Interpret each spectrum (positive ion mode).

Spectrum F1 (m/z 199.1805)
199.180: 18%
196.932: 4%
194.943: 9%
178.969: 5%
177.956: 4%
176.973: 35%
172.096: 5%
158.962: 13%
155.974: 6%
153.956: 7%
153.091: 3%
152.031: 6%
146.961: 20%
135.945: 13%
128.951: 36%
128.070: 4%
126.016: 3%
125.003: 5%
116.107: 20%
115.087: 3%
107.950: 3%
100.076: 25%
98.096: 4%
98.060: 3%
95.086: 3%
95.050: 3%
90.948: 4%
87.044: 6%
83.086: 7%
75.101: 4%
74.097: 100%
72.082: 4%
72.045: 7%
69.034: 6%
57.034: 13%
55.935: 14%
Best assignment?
Likely formula C11H22N2O ([M+H]+, ion C11H23N2O+). Likely class: Organic carbonic acids and derivatives. (p = 0.90). Retention 1.4 min.
Possible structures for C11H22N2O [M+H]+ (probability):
- 3-cyclohexyl-1,1-diethylurea, CCN(CC)C(=O)NC1CCCCC1: 45%
- other: 55%

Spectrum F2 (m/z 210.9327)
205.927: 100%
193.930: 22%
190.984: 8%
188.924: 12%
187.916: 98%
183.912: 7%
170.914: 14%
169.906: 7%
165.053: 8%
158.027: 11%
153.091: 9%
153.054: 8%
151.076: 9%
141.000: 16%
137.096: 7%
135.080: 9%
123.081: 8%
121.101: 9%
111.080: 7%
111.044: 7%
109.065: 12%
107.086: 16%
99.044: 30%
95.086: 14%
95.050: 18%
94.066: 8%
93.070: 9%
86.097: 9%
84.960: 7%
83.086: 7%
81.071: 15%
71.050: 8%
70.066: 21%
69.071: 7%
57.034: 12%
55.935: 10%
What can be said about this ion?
Likely iron adduct ion: FeC3H6NO4Cl+. (p = 0.75). Retention 1.4 min.

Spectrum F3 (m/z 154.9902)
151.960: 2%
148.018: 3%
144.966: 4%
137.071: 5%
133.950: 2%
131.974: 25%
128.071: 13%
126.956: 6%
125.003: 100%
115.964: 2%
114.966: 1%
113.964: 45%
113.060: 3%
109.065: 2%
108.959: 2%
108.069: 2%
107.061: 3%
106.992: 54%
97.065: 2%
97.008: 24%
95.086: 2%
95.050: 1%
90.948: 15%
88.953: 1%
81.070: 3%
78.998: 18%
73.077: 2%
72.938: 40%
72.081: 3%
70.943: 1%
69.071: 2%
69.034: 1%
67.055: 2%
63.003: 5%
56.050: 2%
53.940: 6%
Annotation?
Likely iron adduct ion: FeC4H7N2O+. (p = 0.90). Retention 1.4 min.

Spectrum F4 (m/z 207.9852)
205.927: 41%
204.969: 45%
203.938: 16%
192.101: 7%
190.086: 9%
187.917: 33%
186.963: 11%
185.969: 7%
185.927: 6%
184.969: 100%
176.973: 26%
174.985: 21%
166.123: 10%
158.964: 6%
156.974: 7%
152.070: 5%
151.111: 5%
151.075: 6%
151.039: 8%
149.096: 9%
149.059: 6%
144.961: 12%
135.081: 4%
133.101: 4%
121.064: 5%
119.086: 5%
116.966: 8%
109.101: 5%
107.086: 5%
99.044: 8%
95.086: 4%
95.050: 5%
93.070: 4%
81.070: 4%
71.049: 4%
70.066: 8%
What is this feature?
Formula: undetermined. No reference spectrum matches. Retention 1.4 min.

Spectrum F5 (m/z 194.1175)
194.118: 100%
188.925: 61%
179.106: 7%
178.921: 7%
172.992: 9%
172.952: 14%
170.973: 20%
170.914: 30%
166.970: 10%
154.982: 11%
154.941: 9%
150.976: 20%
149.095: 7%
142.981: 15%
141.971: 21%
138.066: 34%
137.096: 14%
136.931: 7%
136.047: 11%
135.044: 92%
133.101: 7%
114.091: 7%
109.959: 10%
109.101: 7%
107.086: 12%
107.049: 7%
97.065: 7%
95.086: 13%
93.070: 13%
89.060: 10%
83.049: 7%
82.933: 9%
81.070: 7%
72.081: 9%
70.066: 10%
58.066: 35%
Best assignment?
Neutral losses: C3H9N to 135.044. Likely formula C11H15NO2 ([M+H]+, ion C11H16NO2+). Retention 1.4 min.

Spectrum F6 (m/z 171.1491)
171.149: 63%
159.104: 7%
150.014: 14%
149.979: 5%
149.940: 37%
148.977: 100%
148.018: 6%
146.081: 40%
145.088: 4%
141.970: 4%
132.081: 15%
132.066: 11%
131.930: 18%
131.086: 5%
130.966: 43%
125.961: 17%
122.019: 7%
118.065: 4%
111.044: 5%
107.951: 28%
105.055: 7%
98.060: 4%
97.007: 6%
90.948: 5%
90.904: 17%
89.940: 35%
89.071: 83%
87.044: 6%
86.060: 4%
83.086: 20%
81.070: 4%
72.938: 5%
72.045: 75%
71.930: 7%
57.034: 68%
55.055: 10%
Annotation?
Likely formula C9H18N2O ([M+H]+, ion C9H19N2O+). Much of the strong signal is not assigned to this ion. Retention 1.4 min.

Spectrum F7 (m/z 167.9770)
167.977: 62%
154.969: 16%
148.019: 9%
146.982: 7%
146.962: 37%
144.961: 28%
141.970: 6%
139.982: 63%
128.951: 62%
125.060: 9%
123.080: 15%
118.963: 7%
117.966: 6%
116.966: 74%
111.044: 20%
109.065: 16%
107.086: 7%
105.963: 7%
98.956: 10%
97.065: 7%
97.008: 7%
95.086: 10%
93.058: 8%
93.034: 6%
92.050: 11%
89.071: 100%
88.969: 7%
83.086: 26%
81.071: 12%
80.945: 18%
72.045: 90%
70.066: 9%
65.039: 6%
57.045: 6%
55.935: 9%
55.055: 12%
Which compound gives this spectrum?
Neutral losses: CO to 139.982. Formula: undetermined. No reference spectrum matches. Retention 1.4 min.

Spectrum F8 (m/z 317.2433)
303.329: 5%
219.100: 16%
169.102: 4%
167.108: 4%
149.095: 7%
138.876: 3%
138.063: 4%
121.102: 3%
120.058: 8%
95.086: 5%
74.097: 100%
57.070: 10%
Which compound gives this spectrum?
Ion formula probably C16H33N2O4+. Another ion of the same compound would help confirm this. (p = 0.55). Retention 1.4 min.

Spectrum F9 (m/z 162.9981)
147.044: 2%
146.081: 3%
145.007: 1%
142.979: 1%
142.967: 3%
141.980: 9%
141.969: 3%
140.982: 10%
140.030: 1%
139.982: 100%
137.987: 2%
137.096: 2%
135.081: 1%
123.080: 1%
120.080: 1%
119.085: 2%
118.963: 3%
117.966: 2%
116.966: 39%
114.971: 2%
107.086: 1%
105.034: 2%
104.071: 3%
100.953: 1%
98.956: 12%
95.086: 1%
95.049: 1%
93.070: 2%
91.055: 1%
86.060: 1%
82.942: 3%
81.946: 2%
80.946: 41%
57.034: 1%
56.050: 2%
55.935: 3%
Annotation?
Reads as inorganic or metal-containing ion. (p = 0.80). Retention 1.4 min.

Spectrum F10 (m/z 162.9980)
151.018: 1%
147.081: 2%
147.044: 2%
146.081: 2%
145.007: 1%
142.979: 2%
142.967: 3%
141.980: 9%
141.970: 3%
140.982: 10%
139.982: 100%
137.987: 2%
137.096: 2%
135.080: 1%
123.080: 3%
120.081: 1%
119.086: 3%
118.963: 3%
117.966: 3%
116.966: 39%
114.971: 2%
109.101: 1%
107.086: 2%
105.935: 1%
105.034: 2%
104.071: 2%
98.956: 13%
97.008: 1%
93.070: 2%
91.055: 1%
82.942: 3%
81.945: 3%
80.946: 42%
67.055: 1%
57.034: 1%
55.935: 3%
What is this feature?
Reads as inorganic or metal-containing ion. (p = 0.80). Retention 1.4 min.

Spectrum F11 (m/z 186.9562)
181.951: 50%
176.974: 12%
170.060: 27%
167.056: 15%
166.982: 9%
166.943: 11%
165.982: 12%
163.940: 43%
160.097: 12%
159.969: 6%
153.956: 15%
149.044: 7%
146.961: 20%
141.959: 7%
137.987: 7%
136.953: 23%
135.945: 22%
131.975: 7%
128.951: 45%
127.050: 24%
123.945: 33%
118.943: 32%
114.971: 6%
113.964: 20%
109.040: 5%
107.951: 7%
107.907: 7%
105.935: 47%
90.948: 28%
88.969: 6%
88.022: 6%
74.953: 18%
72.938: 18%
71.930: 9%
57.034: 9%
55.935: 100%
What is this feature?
Reads as inorganic or metal-containing ion. (p = 0.80). Retention 1.4 min.

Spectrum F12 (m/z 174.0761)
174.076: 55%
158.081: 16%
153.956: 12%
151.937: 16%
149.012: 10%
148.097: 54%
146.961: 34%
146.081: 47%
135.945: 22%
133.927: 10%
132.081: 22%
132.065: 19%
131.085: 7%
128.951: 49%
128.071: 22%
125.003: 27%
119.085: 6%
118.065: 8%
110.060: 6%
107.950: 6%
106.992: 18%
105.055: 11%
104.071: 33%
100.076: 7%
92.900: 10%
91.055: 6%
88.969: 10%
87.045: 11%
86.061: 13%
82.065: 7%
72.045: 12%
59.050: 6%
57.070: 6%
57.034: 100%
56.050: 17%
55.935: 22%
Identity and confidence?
Neutral losses: CO to 146.081, C2H2O to 132.065, CH2O2 to 128.071. Ion formula probably C7H12NO4+. Retention 1.4 min.

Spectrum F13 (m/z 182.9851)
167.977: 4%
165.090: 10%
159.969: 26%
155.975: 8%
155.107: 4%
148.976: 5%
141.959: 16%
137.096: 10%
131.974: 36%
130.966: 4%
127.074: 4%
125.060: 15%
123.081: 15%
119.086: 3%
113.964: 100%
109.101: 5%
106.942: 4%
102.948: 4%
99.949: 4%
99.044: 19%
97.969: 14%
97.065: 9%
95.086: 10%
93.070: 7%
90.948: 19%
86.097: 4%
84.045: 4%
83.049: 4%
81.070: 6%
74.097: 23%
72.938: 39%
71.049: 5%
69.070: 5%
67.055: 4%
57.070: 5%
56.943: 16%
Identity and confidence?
Likely iron adduct ion: FeC5H7N2O2+. A better scan would help confirm this. (p = 0.92). Retention 1.4 min.

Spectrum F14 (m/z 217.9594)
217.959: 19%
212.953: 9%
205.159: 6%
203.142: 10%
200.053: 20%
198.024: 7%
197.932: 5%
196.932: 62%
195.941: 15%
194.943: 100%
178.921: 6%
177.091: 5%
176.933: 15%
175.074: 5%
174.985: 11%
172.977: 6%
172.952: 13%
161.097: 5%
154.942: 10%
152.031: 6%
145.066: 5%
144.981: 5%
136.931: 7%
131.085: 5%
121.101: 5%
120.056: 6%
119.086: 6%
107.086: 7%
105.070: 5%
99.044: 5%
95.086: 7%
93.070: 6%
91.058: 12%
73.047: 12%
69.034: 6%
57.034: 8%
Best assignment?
Formula: undetermined. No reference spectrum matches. Retention 1.4 min.

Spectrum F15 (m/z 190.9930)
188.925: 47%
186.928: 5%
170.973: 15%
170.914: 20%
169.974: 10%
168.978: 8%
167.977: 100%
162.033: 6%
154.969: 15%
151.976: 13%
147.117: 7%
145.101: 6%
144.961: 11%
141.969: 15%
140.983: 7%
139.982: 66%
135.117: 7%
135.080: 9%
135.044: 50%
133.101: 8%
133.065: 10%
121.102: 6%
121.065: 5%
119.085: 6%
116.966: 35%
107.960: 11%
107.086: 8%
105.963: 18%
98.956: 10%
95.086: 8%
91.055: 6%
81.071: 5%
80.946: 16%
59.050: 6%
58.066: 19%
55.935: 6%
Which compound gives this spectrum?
Reads as inorganic or metal-containing ion. A better scan would help confirm this. (p = 0.78). Retention 1.4 min.

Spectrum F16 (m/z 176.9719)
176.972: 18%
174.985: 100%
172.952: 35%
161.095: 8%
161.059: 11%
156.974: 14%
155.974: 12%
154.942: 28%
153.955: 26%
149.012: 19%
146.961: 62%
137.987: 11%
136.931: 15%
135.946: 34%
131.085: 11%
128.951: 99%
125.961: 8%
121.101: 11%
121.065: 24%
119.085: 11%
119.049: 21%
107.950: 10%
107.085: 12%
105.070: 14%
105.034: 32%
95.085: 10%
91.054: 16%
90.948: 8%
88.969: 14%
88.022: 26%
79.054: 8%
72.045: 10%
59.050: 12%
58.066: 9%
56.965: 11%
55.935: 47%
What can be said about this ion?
Likely iron adduct ion: FeC4H6N2ONa+. (p = 0.95). Retention 1.4 min.

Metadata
Source given for the study: environmental samples
MS platform: Q Exactive HF
Preparation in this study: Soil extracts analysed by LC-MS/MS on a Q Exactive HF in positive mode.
Setting: forest
Method: positive mode LC-MS/MS, Q Exactive HF
Material: forest soil
Data set: Tuebingen Forest Soil Meta-Metabolome
